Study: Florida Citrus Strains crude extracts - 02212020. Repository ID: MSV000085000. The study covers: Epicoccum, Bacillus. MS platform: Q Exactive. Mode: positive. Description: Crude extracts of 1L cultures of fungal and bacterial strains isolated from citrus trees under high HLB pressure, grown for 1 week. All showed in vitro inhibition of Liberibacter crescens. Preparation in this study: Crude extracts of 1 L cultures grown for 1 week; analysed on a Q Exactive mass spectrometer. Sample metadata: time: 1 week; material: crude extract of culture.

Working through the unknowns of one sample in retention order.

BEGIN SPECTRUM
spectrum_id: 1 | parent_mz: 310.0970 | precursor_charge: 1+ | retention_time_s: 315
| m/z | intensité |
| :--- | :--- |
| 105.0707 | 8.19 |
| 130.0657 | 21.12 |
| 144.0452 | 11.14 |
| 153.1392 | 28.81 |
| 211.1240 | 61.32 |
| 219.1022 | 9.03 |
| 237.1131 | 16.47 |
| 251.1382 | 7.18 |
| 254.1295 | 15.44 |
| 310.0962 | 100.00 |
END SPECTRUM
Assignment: Small ions: 130.0657 C9H8N+, 105.0707 C8H9+.

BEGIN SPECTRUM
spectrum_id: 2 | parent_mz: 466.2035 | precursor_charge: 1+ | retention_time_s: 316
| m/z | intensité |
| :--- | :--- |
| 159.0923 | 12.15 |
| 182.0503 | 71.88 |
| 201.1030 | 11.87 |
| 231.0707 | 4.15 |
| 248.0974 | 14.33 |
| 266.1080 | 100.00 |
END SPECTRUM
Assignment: Small ions: 159.0923 C10H11N2+. Formula candidates: C23H28N7O2S+ (100% of fragment height).

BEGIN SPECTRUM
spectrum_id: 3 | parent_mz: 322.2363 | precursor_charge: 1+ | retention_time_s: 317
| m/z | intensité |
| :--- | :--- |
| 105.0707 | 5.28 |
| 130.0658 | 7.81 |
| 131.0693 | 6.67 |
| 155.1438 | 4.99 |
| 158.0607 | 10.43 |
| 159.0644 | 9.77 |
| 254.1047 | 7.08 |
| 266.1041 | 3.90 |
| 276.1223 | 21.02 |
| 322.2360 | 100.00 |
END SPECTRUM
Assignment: Tentative composition C17H33NNaO3+. Another ion of the same compound would help confirm this.

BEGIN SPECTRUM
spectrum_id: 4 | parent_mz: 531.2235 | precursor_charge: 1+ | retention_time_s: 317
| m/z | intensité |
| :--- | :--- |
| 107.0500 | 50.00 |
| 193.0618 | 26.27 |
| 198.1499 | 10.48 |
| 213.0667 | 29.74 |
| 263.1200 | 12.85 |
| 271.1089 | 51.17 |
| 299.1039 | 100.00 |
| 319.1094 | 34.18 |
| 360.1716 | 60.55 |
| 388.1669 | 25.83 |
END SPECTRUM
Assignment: Small ions: 107.0500 C7H7O+.

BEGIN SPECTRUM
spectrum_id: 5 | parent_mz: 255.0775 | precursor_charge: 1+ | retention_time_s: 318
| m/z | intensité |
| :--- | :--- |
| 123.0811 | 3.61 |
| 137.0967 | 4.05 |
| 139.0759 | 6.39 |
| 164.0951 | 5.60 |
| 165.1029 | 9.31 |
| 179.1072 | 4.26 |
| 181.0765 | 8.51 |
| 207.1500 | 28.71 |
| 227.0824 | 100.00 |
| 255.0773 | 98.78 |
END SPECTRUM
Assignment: Losses from the precursor: CO to 227.0824. Ion C14H11N2O3+, likely [M+H]+ of C14H10N2O3; structure open. Confidence 0.83.

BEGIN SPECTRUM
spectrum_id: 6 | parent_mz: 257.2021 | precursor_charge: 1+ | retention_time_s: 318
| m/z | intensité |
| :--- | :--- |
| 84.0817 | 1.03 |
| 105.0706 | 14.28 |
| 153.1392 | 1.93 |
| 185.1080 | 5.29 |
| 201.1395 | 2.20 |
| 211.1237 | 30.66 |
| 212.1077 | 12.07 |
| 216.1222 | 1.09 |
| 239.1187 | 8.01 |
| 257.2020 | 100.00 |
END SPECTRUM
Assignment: Small ions: 153.1392 C9H17N2+, 105.0706 C8H9+.

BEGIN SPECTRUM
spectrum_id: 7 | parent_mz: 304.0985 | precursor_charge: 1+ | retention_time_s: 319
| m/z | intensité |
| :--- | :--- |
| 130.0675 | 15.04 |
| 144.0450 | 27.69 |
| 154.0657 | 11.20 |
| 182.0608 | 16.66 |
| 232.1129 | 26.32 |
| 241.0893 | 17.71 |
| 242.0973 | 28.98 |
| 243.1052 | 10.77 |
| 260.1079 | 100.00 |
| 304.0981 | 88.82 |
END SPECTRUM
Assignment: Losses from the precursor: CO2 to 260.1079. Ion C19H14NO3+, likely [M+H]+ of C19H13NO3; structure open. Confidence 0.85.

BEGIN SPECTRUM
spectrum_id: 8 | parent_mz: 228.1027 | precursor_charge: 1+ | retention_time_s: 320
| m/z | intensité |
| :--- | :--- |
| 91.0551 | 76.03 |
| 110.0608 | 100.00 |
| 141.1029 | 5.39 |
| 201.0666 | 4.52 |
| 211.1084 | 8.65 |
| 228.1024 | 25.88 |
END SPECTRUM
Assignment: Ion C14H14NO2+, likely [M+H]+ of C14H13NO2; structure open. Confidence 0.84.

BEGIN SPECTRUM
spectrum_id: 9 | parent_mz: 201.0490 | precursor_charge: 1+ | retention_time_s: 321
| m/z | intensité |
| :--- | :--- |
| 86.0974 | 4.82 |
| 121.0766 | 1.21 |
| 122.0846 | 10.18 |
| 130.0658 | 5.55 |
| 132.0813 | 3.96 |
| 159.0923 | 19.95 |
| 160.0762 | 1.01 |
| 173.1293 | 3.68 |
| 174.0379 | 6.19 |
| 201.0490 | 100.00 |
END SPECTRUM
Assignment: Losses from the precursor: HCN to 174.0379.

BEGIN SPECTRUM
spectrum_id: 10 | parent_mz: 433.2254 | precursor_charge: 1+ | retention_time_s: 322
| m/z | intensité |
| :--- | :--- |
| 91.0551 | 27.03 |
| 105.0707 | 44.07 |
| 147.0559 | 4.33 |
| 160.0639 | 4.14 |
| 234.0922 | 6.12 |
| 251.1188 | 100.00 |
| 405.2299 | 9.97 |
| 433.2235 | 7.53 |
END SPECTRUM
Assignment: Tentative composition C25H29N4O3+. Confidence 0.75.

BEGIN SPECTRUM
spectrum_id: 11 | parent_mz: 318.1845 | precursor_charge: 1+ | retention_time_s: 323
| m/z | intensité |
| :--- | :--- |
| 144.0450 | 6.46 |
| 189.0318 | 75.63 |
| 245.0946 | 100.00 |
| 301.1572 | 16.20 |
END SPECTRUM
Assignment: Losses from the precursor: NH3 to 301.1572. Tentative composition C15H29NO4P+. Confidence 0.77.

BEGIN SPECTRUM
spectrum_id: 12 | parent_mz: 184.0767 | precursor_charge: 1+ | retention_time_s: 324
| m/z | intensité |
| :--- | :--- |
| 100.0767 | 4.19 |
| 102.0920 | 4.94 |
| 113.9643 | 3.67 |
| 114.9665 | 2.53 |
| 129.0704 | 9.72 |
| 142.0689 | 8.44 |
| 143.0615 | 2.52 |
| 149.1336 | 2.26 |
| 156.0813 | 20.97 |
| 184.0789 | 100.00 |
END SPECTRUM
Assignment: Losses from the precursor: CO to 156.0813. Small ions: 156.0813 C11H10N+, 143.0615 C9H7N2+, 129.0704 C10H9+.

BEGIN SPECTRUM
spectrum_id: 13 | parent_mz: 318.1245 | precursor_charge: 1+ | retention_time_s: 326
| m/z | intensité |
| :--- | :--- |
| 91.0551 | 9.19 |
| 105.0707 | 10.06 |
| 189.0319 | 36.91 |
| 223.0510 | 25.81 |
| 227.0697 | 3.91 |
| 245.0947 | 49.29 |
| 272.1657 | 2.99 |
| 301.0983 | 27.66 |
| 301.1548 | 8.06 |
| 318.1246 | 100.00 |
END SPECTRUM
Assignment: Losses from the precursor: NH3 to 301.0983. Small ions: 105.0707 C8H9+, 91.0551 C7H7+.

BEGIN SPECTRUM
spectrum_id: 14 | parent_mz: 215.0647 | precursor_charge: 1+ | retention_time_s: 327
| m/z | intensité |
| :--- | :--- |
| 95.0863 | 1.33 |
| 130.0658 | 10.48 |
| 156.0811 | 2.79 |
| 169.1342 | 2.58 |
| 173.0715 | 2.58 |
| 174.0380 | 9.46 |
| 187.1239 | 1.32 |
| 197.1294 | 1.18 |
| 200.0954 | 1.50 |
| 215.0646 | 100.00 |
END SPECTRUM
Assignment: Tentative composition C12H11N2S+. Confidence 0.85.

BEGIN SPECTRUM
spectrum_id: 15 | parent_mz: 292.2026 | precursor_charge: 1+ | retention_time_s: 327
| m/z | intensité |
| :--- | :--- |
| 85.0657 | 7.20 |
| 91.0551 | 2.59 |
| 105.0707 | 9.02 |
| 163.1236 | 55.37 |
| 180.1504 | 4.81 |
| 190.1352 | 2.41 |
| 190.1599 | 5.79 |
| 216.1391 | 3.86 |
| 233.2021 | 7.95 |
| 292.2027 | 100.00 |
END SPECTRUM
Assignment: Small ions: 163.1236 C10H15N2+, 105.0707 C8H9+, 85.0657 C5H9O+. Formula candidates: C16H26N3O2+ (89% of fragment height).

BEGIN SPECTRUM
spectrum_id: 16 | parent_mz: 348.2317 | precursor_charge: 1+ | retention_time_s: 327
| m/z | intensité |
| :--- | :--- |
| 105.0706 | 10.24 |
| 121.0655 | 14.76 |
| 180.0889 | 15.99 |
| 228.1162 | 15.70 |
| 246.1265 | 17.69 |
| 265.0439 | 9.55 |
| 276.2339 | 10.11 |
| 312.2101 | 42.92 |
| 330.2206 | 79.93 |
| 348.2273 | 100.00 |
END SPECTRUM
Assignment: Losses from the precursor: H2O to 330.2206, 2 H2O to 312.2101. Small ions: 121.0655 C8H9O+, 105.0706 C8H9+. Formula candidates: C18H35ClNO3+ (73% of fragment height).

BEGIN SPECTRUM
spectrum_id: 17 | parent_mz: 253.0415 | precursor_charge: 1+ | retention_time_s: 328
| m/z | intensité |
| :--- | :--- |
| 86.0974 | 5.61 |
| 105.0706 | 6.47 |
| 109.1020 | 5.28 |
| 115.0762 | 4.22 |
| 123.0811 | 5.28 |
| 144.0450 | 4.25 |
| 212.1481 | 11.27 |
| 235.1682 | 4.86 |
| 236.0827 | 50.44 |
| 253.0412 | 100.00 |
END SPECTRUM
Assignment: The ion is C12H10N2NaOS+. Another ion of the same compound would help confirm this.

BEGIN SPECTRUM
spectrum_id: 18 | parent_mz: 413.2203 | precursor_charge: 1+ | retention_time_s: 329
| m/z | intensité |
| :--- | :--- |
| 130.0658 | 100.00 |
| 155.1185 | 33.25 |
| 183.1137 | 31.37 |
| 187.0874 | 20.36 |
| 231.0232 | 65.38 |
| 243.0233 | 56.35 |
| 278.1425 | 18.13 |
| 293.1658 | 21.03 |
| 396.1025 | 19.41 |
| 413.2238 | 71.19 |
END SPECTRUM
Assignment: Small ions: 155.1185 C8H15N2O+, 130.0658 C9H8N+.

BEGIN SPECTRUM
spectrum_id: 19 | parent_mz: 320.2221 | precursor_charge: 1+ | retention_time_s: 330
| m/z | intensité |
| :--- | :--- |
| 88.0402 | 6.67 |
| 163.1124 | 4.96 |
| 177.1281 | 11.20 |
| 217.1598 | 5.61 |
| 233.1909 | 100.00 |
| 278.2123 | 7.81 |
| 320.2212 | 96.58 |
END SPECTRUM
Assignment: Small ions: 88.0402 C3H6NO2+. Formula candidates: C19H30NO3+ (92% of fragment height).

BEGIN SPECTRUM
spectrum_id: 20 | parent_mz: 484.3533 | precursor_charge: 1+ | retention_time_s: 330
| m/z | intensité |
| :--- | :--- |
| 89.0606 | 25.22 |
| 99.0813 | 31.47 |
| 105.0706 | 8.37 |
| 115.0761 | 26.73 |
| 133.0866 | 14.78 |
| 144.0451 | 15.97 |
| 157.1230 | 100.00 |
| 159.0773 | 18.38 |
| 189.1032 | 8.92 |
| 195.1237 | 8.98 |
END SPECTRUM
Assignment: Small ions: 159.0773 C6H11N2O3+, 157.1230 C9H17O2+, 115.0761 C6H11O2+, 99.0813 C6H11O+, 89.0606 C4H9O2+.

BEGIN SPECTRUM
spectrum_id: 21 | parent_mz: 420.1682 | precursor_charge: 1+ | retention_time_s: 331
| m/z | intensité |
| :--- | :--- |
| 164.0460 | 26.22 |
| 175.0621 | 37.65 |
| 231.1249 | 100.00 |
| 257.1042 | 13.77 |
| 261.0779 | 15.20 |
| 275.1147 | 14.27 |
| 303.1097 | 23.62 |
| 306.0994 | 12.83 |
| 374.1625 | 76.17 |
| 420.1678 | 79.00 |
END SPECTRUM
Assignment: Losses from the precursor: CH2O2 to 374.1625. Ion C22H22N5O4+, likely [M+H]+ of C22H21N5O4; structure open. Confidence 0.84.

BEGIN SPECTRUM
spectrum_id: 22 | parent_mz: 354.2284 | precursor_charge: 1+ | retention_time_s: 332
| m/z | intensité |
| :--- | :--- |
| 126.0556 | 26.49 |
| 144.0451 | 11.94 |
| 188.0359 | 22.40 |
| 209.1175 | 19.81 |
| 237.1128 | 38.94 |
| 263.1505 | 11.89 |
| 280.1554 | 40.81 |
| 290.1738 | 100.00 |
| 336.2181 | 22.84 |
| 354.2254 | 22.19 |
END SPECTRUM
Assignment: Losses from the precursor: H2O to 336.2181. Tentative composition C19H32NO5+. Confidence 0.58.
Ranked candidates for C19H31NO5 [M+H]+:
  COC(CNCC1C(=O)OC2CC3(C)CCCC4(CO4)C3CC21)OC 7%
  COC(CNCC1C(=O)OC2CC3(C)CCCC(C)C34OC4C21)OC 5%
  not listed 88%

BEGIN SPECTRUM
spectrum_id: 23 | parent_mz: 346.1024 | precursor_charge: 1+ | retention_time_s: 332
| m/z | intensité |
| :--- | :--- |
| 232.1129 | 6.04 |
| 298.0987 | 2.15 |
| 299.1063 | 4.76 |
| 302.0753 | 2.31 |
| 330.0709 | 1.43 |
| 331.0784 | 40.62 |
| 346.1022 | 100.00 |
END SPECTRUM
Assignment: Ion C20H16N3OS+, likely [M+H]+ of C20H15N3OS; structure open. Confidence 0.75.

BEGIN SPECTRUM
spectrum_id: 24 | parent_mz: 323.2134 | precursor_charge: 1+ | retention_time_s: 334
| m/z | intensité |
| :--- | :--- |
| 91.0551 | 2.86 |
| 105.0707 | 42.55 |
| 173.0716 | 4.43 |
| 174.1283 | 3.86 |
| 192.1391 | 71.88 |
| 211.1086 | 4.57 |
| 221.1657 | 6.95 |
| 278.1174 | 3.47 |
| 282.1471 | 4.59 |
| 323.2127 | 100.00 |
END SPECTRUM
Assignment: Small ions: 174.1283 C12H16N+, 105.0707 C8H9+. Formula candidates: C21H27N2O+ (76% of fragment height). Top candidate: [M+H]+ of C21H26N2O.

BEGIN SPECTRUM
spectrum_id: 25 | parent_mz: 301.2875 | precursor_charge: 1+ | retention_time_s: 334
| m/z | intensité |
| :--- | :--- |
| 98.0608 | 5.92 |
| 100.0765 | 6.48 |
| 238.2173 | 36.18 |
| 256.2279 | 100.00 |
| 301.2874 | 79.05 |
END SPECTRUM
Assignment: Ion C17H37N2O2+, likely [M+H]+ of C17H36N2O2; structure open. Confidence 0.87.

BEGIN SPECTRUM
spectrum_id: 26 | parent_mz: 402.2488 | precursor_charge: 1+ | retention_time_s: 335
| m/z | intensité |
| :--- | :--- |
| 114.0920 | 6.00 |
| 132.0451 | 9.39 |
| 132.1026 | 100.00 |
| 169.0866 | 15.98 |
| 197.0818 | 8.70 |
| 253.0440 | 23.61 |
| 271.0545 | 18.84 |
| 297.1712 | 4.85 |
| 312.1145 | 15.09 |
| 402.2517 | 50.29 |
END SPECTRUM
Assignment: Small ions: 132.1026 C6H14NO2+, 114.0920 C6H12NO+.

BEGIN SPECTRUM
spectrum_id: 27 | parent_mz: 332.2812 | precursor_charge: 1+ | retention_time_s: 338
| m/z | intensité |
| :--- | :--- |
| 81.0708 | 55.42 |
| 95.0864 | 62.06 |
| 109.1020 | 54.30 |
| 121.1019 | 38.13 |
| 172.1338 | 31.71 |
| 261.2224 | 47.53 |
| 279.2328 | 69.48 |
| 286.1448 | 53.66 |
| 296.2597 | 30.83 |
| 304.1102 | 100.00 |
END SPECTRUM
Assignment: Losses from the precursor: 2 H2O to 296.2597. Tentative composition C18H38NO4+. Confidence 0.89.

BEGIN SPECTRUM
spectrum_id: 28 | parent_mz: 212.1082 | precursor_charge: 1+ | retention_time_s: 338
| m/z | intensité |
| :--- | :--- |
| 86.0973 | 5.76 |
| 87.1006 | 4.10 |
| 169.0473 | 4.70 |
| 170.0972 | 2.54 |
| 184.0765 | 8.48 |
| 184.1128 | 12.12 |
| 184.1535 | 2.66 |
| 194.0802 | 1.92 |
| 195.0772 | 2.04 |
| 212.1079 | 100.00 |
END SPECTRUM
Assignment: Losses from the precursor: CO to 184.1128, C2H4 to 184.0765, C2H2O to 170.0972. Small ions: 170.0972 C12H12N+, 86.0973 C5H12N+. Formula candidates: C14H14NO+ (51% of fragment height). Top candidate: [M+H]+ of C14H13NO.

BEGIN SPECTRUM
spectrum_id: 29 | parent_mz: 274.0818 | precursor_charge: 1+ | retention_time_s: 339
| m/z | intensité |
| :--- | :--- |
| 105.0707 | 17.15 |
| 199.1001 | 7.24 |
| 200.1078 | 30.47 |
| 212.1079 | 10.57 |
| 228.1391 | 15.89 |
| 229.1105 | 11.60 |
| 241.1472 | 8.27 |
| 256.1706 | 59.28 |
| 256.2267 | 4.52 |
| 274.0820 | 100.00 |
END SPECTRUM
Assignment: Small ions: 105.0707 C8H9+.

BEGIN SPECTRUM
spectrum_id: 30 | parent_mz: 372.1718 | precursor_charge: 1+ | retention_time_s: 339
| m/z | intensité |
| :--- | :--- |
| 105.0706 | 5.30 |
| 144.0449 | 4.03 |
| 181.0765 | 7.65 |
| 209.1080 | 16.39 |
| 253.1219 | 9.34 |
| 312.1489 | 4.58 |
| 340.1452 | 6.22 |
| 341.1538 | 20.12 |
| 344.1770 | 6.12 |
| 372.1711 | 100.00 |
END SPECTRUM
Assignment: Losses from the precursor: CO to 344.1770, CH4O to 340.1452. Small ions: 105.0706 C8H9+. Formula candidates: C23H22N3O2+ (91% of fragment height). Top candidate: [M+H]+ of C23H21N3O2.

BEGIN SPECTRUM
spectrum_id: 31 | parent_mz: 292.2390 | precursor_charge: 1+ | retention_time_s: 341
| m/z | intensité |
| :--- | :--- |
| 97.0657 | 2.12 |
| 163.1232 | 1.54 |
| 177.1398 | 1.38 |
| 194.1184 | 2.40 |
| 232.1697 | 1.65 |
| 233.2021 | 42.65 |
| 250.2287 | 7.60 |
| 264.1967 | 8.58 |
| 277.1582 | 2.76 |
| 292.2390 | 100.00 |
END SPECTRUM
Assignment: Losses from the precursor: C2H2O to 250.2287. Formula candidates: C17H30N3O+ (66% of fragment height).

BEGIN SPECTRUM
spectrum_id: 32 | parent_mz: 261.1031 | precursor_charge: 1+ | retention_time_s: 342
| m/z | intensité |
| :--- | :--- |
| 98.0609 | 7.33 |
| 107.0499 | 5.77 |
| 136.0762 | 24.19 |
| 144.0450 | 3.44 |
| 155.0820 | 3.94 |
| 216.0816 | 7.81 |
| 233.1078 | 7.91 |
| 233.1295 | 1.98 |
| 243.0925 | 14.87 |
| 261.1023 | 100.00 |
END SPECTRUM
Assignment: Losses from the precursor: H2O to 243.0925, CO to 233.1078, CH3NO to 216.0816. Ion C17H13N2O+, likely [M+H]+ of C17H12N2O; structure open. Confidence 0.78.
Ranked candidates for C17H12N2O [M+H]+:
  3-(1H-indol-3-ylmethylidene)-1H-indol-2-one, O=C1Nc2ccccc2C1=Cc1c[nH]c2ccccc12 12%
  3-(1H-indol-6-ylmethylidene)-1H-indol-2-one, O=C1Nc2ccccc2C1=Cc1ccc2cc[nH]c2c1 10%
  3-(1H-indol-3-yl)-1H-indole-2-carbaldehyde, O=Cc1[nH]c2ccccc2c1-c1c[nH]c2ccccc12 8%
  3-(1H-indol-5-ylmethylidene)-1H-indol-2-one, O=C1Nc2ccccc2C1=Cc1ccc2[nH]ccc2c1 4%
  3-(1H-indol-4-ylmethylidene)-1H-indol-2-one, O=C1Nc2ccccc2C1=Cc1cccc2[nH]ccc12 4%
  not listed 62%

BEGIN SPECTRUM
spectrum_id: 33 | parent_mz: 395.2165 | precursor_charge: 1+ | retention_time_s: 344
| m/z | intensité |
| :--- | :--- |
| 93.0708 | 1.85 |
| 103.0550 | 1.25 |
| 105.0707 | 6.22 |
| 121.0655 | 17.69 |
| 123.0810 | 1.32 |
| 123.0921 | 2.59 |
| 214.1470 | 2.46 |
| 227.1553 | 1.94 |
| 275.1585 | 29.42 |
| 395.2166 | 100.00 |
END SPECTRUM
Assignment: Small ions: 123.0921 C7H11N2+, 121.0655 C8H9O+, 105.0707 C8H9+, 93.0708 C7H9+. Formula candidates: C24H31N2OS+ (97% of fragment height). Top candidate: [M+H]+ of C24H30N2OS.

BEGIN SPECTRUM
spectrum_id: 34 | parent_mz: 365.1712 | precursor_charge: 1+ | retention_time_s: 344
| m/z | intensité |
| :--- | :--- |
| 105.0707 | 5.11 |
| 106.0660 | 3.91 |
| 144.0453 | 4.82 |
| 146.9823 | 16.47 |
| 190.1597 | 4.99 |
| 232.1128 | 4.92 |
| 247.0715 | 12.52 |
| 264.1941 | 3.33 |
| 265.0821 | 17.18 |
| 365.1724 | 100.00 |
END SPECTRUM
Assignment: Small ions: 106.0660 C7H8N+, 105.0707 C8H9+.
